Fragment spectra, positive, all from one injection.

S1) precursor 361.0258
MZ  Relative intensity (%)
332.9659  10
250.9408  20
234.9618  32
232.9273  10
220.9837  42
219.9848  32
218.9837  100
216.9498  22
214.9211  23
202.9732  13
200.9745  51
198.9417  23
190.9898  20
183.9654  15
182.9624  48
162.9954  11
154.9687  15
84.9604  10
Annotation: Reads as inorganic or metal-containing ion. It comes off at 30 s.

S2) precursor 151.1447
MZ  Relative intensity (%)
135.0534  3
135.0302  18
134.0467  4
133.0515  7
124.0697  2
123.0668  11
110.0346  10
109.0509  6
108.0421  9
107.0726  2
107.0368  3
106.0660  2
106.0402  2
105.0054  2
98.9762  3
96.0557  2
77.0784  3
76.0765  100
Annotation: Possibly a dimer of the ion at 76.0765. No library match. No confident formula. Small ions: 76.0765 C3H10NO+. It comes off at 38 s.

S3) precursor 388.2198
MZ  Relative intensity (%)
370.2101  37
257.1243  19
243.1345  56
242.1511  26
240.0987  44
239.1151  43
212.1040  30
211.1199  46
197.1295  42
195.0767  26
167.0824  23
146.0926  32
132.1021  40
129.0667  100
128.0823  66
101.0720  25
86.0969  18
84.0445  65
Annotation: Tentatively Gln-Gln-Ile, CCC(C)C(NC(=O)C(CCC(N)=O)NC(=O)C(N)CCC(N)=O)C(=O)O or a related isomer (C16H29N5O6, [M+H]+). It comes off at 120 s.
Structure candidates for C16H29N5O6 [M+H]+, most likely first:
  Gln-Gln-Leu, CC(C)CC(NC(=O)C(CCC(N)=O)NC(=O)C(N)CCC(N)=O)C(=O)O 0.28
  Gln-Gln-Ile, CCC(C)C(NC(=O)C(CCC(N)=O)NC(=O)C(N)CCC(N)=O)C(=O)O 0.15
  other 0.57
Fragment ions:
  370.2101: C16H28N5O5+
  257.1243: C10H17N4O4+
  243.1345: C11H19N2O4+
  242.1511: C11H20N3O3+
  240.0987: C10H14N3O4+
  239.1151: C10H15N4O3+
  212.1040: C9H14N3O3+
  211.1199: C9H15N4O2+
  197.1295: C10H17N2O2+
  195.0767: C9H11N2O3+
  167.0824: C8H11N2O2+
  146.0926: C5H12N3O2+
  132.1021: C6H14NO2+
  129.0667: C5H9N2O2+
  128.0823: C5H10N3O+
  101.0720: C4H9N2O+
  86.0969: C5H12N+
  84.0445: C4H6NO+

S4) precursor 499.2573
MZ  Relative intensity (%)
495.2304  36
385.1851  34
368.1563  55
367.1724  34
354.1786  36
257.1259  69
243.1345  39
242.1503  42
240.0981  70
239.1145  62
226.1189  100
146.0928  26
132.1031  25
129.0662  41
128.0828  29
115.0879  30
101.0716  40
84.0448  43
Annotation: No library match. No confident formula. Small ions: 146.0928 C5H12N3O2+, 132.1031 C6H14NO2+, 129.0662 C5H9N2O2+, 115.0879 C5H11N2O+, 101.0716 C4H9N2O+, 84.0448 C4H6NO+. Possible markers: 84.0448 (glutamate or glutamine fragment). It comes off at 200 s.

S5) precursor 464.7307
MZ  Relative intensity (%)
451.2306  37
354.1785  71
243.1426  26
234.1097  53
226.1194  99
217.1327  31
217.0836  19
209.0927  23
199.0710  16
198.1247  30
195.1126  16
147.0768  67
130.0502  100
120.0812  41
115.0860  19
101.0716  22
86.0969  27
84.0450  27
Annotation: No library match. No confident formula. Small ions: 147.0768 C5H11N2O3+, 130.0502 C5H8NO3+, 120.0812 C8H10N+, 101.0716 C4H9N2O+, 86.0969 C5H12N+, 84.0450 C4H6NO+. Possible markers: 120.0812 (phenylalanine immonium), 86.0969 (leucine or isoleucine immonium), 84.0450 (glutamate or glutamine fragment). It comes off at 213 s.

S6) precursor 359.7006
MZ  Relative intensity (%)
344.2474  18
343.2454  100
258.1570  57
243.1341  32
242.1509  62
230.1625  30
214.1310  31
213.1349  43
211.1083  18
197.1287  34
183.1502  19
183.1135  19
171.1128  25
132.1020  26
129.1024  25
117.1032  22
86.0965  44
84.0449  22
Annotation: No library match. No confident formula. Small ions: 117.1032 C5H13N2O+, 86.0965 C5H12N+, 84.0449 C4H6NO+. Possible markers: 86.0965 (leucine or isoleucine immonium), 84.0449 (glutamate or glutamine fragment). It comes off at 214 s.

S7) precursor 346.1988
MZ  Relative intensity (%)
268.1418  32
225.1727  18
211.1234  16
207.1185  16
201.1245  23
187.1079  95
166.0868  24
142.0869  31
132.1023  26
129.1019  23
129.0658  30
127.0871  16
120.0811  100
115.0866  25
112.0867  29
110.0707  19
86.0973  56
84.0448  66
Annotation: C15H28N3O6+; most likely C15H27N3O6 as [M+H]+. No structure assigned. A better scan would help confirm this. It comes off at 214 s.
Fragment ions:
  268.1418: C13H20N2O4+•
  211.1234: C14H15N2+
  201.1245: C9H17N2O3+
  187.1079: C8H15N2O3+
  166.0868: C9H12NO2+
  142.0869: C7H12NO2+
  132.1023: C6H14NO2+
  129.1019: C6H13N2O+
  129.0658: C5H9N2O2+
  127.0871: C6H11N2O+
  120.0811: C8H10N+
  115.0866: C5H11N2O+
  112.0867: C5H10N3+
  110.0707: C5H8N3+
  86.0973: C5H12N+
  84.0448: C4H6NO+

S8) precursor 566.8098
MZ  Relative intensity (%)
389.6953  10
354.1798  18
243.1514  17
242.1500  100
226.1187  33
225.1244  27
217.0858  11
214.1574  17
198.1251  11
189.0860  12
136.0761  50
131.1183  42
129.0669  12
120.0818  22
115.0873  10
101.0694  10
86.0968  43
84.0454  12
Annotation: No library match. No confident formula. Small ions: 120.0818 C8H10N+, 115.0873 C5H11N2O+, 86.0968 C5H12N+, 84.0454 C4H6NO+. Possible markers: 120.0818 (phenylalanine immonium), 86.0968 (leucine or isoleucine immonium). It comes off at 218 s.

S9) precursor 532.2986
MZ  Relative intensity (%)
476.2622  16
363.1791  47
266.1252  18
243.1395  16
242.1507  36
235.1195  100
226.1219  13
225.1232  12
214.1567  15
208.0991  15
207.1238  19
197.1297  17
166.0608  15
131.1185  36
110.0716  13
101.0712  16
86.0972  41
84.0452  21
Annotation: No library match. Formula candidates: C23H42N5O9+ (score 0.08, explains 92%). Small ions: 131.1185 C6H15N2O+, 110.0716 C5H8N3+, 101.0712 C4H9N2O+, 86.0972 C5H12N+, 84.0452 C4H6NO+. Possible markers: 86.0972 (leucine or isoleucine immonium), 84.0452 (glutamate or glutamine fragment). It comes off at 219 s.

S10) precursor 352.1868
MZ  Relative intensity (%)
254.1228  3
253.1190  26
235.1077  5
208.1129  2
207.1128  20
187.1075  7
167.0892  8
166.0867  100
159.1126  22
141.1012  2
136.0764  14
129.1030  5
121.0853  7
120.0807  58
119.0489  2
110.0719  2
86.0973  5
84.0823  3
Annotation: Tentatively Val-Ser-Phe, CC(C)C(N)C(=O)NC(CO)C(=O)NC(Cc1ccccc1)C(=O)O or a related isomer (C17H25N3O5, [M+H]+). Likely class: Polypeptides. It comes off at 221 s.
Structure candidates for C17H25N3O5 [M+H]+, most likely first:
  Val-Ser-Phe, CC(C)C(N)C(=O)NC(CO)C(=O)NC(Cc1ccccc1)C(=O)O 0.56
  other 0.44
Fragment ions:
  253.1190: C12H17N2O4+
  235.1077: C12H15N2O3+
  207.1128: C11H15N2O2+
  187.1075: C8H15N2O3+
  166.0867: C9H12NO2+
  159.1126: C7H15N2O2+
  136.0764: C8H10NO+
  129.1030: C6H13N2O+
  120.0807: C8H10N+
  86.0973: C5H12N+

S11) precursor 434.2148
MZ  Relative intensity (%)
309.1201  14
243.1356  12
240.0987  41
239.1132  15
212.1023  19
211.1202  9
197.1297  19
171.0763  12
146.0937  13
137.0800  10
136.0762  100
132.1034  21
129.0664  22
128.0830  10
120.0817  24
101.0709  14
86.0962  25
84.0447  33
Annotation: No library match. No confident formula. Small ions: 171.0763 C7H11N2O3+, 136.0762 C8H10NO+, 129.0664 C5H9N2O2+, 120.0817 C8H10N+, 101.0709 C4H9N2O+, 86.0962 C5H12N+, 84.0447 C4H6NO+. Possible markers: 136.0762 (tyrosine immonium), 120.0817 (phenylalanine immonium), 86.0962 (leucine or isoleucine immonium). It comes off at 222 s.

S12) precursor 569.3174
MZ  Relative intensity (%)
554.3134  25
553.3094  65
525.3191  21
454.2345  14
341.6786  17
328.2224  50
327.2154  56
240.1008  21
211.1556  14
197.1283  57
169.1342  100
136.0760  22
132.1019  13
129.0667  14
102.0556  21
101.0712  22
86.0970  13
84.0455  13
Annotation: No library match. No confident formula. Small ions: 102.0556 C4H8NO2+, 101.0712 C4H9N2O+, 86.0970 C5H12N+, 84.0455 C4H6NO+. It comes off at 223 s.

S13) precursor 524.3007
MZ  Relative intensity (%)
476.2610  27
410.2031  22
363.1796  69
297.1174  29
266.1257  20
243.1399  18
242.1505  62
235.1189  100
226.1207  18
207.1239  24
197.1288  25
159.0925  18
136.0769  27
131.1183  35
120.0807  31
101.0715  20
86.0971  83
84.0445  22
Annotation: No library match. No confident formula. Small ions: 159.0925 C10H11N2+, 136.0769 C8H10NO+, 120.0807 C8H10N+, 101.0715 C4H9N2O+, 86.0971 C5H12N+, 84.0445 C4H6NO+. Possible markers: 159.0925 (tryptophan immonium), 136.0769 (tyrosine immonium), 120.0807 (phenylalanine immonium). It comes off at 224 s.

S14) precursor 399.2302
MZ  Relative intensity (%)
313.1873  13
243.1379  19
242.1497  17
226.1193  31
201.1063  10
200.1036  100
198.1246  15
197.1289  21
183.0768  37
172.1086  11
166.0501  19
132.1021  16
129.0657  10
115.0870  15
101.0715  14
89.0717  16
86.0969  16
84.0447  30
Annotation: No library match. No confident formula. Small ions: 172.1086 C7H14N3O2+, 129.0657 C5H9N2O2+, 115.0870 C5H11N2O+, 101.0715 C4H9N2O+, 89.0717 C3H9N2O+, 86.0969 C5H12N+, 84.0447 C4H6NO+. Possible markers: 86.0969 (leucine or isoleucine immonium), 84.0447 (glutamate or glutamine fragment). It comes off at 225 s.

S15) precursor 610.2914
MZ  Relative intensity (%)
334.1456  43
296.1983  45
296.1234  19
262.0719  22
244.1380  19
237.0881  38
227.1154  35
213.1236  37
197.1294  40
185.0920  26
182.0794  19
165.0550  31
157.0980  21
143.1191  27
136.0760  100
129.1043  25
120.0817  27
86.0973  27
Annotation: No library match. No confident formula. Small ions: 157.0980 C7H13N2O2+, 143.1191 C7H15N2O+, 120.0817 C8H10N+, 86.0973 C5H12N+. Possible markers: 120.0817 (phenylalanine immonium), 86.0973 (leucine or isoleucine immonium). It comes off at 229 s.

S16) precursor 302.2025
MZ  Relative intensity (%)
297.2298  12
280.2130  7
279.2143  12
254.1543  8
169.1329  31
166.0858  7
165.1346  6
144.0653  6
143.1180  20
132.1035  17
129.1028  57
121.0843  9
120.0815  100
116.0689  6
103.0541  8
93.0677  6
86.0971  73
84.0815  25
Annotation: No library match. No confident formula. Small ions: 129.1028 C6H13N2O+, 86.0971 C5H12N+, 84.0815 C5H10N+. Possible markers: 86.0971 (leucine or isoleucine immonium), 84.0815 (lysine or pipecolate immonium). It comes off at 231 s.

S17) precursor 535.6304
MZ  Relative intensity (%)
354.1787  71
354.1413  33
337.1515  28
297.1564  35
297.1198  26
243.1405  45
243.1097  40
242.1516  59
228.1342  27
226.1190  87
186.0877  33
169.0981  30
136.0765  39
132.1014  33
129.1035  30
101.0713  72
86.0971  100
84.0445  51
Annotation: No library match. No confident formula. Small ions: 136.0765 C8H10NO+, 129.1035 C6H13N2O+, 101.0713 C4H9N2O+, 86.0971 C5H12N+, 84.0445 C4H6NO+. Possible markers: 136.0765 (tyrosine immonium), 86.0971 (leucine or isoleucine immonium), 84.0445 (glutamate or glutamine fragment). It comes off at 234 s.

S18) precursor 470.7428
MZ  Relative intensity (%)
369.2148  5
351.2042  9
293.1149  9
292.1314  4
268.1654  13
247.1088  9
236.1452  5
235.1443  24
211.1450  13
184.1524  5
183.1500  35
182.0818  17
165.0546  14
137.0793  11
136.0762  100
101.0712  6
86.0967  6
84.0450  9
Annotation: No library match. No confident formula. Small ions: 101.0712 C4H9N2O+, 86.0967 C5H12N+, 84.0450 C4H6NO+. It comes off at 235 s.

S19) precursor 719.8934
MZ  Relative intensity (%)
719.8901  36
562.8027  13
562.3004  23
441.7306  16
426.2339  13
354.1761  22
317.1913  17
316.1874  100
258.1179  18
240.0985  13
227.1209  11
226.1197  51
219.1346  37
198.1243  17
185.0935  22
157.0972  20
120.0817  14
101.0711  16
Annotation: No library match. No confident formula. Small ions: 120.0817 C8H10N+, 101.0711 C4H9N2O+. It comes off at 236 s.

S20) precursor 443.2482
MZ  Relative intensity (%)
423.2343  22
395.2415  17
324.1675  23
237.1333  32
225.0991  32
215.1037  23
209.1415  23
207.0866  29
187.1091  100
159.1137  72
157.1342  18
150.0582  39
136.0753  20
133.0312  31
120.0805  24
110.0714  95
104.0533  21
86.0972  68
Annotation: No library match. No confident formula. Small ions: 159.1137 C7H15N2O2+, 157.1342 C8H17N2O+, 120.0805 C8H10N+, 110.0714 C5H8N3+, 86.0972 C5H12N+. Possible markers: 120.0805 (phenylalanine immonium), 110.0714 (histidine immonium), 86.0972 (leucine or isoleucine immonium). It comes off at 237 s.

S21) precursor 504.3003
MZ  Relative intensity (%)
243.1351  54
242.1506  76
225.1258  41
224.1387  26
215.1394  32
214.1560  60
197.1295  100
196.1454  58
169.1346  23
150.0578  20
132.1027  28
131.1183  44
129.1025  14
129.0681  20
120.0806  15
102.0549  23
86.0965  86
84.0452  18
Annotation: C22H42N5O8+; most likely C22H41N5O8 as [M+H]+. No structure assigned. Likely class: Carboxylic acids and derivatives. A better scan would help confirm this. It comes off at 237 s.
Fragment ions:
  243.1351: C11H19N2O4+
  242.1506: C11H20N3O3+
  225.1258: C14H15N3+•
  215.1394: C10H19N2O3+
  214.1560: C10H20N3O2+
  197.1295: C10H17N2O2+
  196.1454: C10H18N3O+
  169.1346: C9H17N2O+
  132.1027: C6H14NO2+
  131.1183: C6H15N2O+
  129.1025: C6H13N2O+
  120.0806: C8H10N+
  102.0549: C4H8NO2+
  86.0965: C5H12N+
  84.0452: C4H6NO+

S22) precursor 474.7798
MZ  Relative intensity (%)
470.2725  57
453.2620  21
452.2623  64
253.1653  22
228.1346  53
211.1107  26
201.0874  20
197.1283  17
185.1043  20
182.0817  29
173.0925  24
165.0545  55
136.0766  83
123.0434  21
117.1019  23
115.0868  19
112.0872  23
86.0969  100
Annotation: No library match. No confident formula. Small ions: 173.0925 C7H13N2O3+, 136.0766 C8H10NO+, 117.1019 C5H13N2O+, 115.0868 C5H11N2O+, 112.0872 C5H10N3+, 86.0969 C5H12N+. Possible markers: 136.0766 (tyrosine immonium), 86.0969 (leucine or isoleucine immonium). It comes off at 238 s.

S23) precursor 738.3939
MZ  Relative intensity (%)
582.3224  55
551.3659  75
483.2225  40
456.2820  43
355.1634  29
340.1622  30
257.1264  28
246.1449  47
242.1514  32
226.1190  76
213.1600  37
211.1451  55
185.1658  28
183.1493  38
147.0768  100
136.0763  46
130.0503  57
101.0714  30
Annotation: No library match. No confident formula. Small ions: 147.0768 C5H11N2O3+, 136.0763 C8H10NO+, 130.0503 C5H8NO3+, 101.0714 C4H9N2O+. Possible markers: 136.0763 (tyrosine immonium). It comes off at 239 s.

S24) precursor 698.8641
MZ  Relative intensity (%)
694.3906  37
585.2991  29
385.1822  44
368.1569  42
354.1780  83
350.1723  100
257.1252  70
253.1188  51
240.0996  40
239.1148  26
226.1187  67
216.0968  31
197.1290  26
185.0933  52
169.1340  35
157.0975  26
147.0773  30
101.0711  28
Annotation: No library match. No confident formula. Small ions: 101.0711 C4H9N2O+. It comes off at 239 s.

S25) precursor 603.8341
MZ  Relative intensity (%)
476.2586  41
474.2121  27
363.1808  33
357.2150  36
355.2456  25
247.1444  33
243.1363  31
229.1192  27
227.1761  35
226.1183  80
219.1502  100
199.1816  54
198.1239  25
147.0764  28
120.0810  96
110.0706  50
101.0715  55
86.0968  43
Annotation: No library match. No confident formula. Small ions: 147.0764 C5H11N2O3+, 120.0810 C8H10N+, 101.0715 C4H9N2O+, 86.0968 C5H12N+. Possible markers: 120.0810 (phenylalanine immonium), 86.0968 (leucine or isoleucine immonium). It comes off at 239 s.

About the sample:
Species: Kyphosus
MS platform: maXis
This injection: extract: 50% MeOH/H2O; gut section: stomach; material: gut digesta; method: polar C18, ESI positive, DDA, maXis HD
Title: Fishgut Samples from Kona June 2019
